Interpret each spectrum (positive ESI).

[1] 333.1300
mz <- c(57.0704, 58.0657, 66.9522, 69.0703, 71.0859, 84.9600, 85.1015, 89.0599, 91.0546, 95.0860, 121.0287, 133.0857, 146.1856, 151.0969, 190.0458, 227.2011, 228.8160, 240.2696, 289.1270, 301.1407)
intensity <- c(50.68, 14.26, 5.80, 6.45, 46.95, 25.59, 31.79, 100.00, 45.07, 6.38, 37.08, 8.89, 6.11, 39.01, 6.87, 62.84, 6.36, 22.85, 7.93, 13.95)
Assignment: Low-mass fragments fit 95.0860 C7H11+, 91.0546 C7H7+, 89.0599 C4H9O2+, 85.1015 C6H13+, 71.0859 C5H11+, 69.0703 C5H9+, 58.0657 C3H8N+, 57.0704 C4H9+. Formula: undetermined. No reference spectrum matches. Elutes at 6.5 min.

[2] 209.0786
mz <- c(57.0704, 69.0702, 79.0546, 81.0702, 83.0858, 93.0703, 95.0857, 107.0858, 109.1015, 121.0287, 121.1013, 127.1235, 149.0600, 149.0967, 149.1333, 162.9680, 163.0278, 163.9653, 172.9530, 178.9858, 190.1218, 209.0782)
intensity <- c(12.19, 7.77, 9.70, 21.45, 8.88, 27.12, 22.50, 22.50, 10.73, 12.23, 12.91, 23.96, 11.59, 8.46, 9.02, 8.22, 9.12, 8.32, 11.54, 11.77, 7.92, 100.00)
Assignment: Low-mass fragments fit 109.1015 C8H13+, 107.0858 C8H11+, 95.0857 C7H11+, 93.0703 C7H9+, 83.0858 C6H11+, 81.0702 C6H9+, 79.0546 C6H7+, 69.0702 C5H9+, 57.0704 C4H9+. Formula: undetermined. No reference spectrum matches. Elutes at 6.6 min.

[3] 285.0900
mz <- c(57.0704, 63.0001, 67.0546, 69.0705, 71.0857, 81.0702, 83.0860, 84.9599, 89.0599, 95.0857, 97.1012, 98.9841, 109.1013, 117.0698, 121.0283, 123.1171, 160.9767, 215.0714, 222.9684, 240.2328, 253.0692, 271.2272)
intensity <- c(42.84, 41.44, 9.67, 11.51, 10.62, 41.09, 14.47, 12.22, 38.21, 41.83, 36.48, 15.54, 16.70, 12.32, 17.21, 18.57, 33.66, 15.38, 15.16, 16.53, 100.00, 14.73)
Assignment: Low-mass fragments fit 123.1171 C9H15+, 117.0698 C9H9+, 109.1013 C8H13+, 97.1012 C7H13+, 95.0857 C7H11+, 89.0599 C4H9O2+, 83.0860 C6H11+, 81.0702 C6H9+, 71.0857 C5H11+, 69.0705 C5H9+, 67.0546 C5H7+, 57.0704 C4H9+. Formula: undetermined. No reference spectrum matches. Elutes at 6.7 min.

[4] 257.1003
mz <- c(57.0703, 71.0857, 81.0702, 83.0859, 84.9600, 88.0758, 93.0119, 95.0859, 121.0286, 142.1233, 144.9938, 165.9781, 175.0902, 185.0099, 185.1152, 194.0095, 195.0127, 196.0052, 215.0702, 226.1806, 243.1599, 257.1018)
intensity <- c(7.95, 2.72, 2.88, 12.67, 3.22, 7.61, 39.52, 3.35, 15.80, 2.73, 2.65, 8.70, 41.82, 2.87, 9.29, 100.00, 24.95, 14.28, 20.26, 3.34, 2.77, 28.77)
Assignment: Low-mass fragments fit 88.0758 C4H10NO+, 83.0859 C6H11+, 57.0703 C4H9+. Formula: undetermined. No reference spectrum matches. Elutes at 6.6 min.

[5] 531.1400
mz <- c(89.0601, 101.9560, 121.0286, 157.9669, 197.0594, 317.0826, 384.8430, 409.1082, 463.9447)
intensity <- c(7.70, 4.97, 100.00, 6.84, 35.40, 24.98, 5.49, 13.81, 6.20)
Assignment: Low-mass fragments fit 89.0601 C4H9O2+. Ranked ion formulas (unconfirmed): C28H23N2O9+, score 0.08. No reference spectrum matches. Elutes at 6.6 min.

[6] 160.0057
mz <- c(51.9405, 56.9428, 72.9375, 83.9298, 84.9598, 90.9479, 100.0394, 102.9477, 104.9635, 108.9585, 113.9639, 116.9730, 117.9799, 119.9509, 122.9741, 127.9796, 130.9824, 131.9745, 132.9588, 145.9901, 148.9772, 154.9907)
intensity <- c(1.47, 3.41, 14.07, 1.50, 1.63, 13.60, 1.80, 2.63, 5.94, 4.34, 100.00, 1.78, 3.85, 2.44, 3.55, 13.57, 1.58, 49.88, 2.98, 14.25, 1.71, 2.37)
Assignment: Likely inorganic or metal-containing ion. Elutes at 6.6 min.

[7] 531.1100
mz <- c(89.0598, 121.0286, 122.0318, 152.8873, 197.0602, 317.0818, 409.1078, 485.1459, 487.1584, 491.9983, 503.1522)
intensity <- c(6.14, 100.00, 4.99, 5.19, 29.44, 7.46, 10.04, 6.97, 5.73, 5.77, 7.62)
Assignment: Low-mass fragments fit 89.0598 C4H9O2+. Ranked ion formulas (unconfirmed): C20H23N2O15+, score 0.26; C21H27N2O10S2+, score 0.09. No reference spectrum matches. Elutes at 6.6 min.

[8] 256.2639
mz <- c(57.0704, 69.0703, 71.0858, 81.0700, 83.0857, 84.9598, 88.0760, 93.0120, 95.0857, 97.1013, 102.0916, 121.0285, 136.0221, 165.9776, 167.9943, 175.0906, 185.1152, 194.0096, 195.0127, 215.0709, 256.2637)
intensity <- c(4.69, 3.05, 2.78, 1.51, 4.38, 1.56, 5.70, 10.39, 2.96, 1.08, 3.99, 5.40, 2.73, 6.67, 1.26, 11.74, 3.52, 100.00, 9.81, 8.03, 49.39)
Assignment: Ion formula probably C16H34NO+. Much of the strong signal is not assigned to this ion. Elutes at 6.7 min.

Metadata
Instrument: Q Exactive
Method: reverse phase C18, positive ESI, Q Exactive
Run type: blank
Dataset: ABX 3D Mouse Plates 1-16
Keywords: 3DMouse
